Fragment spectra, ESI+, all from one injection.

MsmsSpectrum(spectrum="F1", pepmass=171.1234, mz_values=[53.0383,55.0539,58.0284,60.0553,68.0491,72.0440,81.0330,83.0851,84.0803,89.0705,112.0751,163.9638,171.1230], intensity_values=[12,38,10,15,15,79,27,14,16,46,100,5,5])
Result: C7H15N4O+; most likely C7H14N4O as [M+H]+. No structure assigned. Confidence 0.89. The spectrum may be mixed. tR 334 s. Energy setting: 35.

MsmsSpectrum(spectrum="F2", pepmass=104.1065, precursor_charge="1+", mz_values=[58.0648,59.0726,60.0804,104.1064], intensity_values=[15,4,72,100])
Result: Losses from the precursor: C2H6O to 58.0648. Tentatively Choline, C[N+](C)(C)CCO or a related isomer (C5H14NO, [M]+). Class: Organonitrogen compounds. Confidence 0.62. tR 332 s. Energy setting: 35.
Ranked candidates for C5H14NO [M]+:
- Choline, C[N+](C)(C)CCO, p=47%
- something else, p=53%

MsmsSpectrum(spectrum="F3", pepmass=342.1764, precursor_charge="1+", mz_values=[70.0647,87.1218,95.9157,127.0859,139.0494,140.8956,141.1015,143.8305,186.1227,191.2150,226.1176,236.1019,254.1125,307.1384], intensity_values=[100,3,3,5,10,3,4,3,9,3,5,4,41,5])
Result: No formula scored well. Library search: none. tR 331 s. Energy setting: 35.

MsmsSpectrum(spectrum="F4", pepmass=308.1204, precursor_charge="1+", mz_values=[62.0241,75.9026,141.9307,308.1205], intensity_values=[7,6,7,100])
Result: Ion formula probably C12H19N3NaO5+. Another ion of the same compound would help confirm this. tR 333 s. Energy setting: 35.

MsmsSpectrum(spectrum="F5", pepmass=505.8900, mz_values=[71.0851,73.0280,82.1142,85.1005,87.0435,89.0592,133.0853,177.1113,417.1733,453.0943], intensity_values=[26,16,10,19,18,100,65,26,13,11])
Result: No formula scored well. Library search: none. The spectrum may be mixed. tR 332 s. Energy setting: 35.

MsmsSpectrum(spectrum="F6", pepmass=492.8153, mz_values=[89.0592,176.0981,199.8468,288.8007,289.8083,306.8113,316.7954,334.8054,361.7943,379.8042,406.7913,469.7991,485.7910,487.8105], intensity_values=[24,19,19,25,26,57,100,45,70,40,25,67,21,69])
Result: Likely inorganic or metal-containing ion. Confidence 0.80. tR 338 s. Energy setting: 35.

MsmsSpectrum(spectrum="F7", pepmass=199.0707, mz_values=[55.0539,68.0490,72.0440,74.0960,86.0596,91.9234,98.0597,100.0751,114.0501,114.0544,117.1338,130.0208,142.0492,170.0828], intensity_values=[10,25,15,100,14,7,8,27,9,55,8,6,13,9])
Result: Composition C8H11N2O4+; not identified further. This scan alone may not settle the call. Confidence 0.97. tR 337 s. Energy setting: 35.

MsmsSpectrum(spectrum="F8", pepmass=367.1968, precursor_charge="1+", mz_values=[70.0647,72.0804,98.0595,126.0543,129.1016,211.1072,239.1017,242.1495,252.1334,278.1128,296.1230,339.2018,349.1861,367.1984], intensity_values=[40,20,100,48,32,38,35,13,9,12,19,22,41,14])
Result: Losses from the precursor: H2O to 349.1861, CO to 339.2018. C17H27N4O5+; most likely C17H26N4O5 as [M+H]+. No structure assigned. Confidence 0.88. tR 334 s. Energy setting: 35.
Ranked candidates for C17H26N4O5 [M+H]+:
- O=CN1CCCC1C(=O)N1CC(O)CC1C(=O)NCC(=O)N1CCCC1 (in silico), p=19%
- something else, p=81%

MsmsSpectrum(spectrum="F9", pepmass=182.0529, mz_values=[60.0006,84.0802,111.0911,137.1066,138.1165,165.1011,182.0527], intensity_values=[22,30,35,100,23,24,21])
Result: Ion formula probably C5H9N3NaO3+. Another ion of the same compound would help confirm this. Some main peaks are unassigned, so the spectrum may be mixed. tR 334 s. Energy setting: 35.

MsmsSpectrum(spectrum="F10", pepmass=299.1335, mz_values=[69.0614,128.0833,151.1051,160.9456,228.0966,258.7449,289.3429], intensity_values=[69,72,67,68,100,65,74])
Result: Ion formula probably C12H19N4O5+. This scan alone may not settle the call. Some main peaks are unassigned, so the spectrum may be mixed. tR 333 s. Energy setting: 35.

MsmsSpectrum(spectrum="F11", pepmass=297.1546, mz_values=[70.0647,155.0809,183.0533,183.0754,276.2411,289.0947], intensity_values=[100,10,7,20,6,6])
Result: Ion formula probably C13H21N4O4+. Confidence 0.68. tR 334 s. Energy setting: 35.

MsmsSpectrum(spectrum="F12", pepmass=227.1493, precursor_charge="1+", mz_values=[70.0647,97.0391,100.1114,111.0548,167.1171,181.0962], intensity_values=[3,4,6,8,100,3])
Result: Ion formula probably C10H19N4O2+. Confidence 0.83. tR 340 s. Energy setting: 35.

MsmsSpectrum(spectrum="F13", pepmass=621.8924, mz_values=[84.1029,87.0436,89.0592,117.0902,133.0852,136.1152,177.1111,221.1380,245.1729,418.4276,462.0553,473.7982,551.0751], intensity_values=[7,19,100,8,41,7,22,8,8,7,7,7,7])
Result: No formula scored well. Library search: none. The spectrum may be mixed. tR 339 s. Energy setting: 35.

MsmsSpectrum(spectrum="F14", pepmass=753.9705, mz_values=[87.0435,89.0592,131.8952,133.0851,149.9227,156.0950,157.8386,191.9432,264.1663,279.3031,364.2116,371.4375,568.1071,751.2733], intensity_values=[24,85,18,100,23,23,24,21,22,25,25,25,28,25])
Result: No formula scored well. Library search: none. The spectrum may be mixed. tR 339 s. Energy setting: 35.

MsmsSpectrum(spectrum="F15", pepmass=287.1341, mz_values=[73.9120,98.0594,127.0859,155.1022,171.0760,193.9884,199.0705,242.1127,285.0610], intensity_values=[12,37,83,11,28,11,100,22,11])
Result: Losses from the precursor: CH3NO to 242.1127. Ion formula probably C11H19N4O5+. Another ion of the same compound would help confirm this. Confidence 0.77. tR 336 s. Energy setting: 35.

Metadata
Species: Homo sapiens
Acquired on: Obitrap ID-X Tribrid
Sample: decomposition stage: Fresh; time: 2-10 days (fresh, pre-placement); material: tibial bone; method: HILIC, positive ESI, metabolomics; clinical group: deceased body donor
Data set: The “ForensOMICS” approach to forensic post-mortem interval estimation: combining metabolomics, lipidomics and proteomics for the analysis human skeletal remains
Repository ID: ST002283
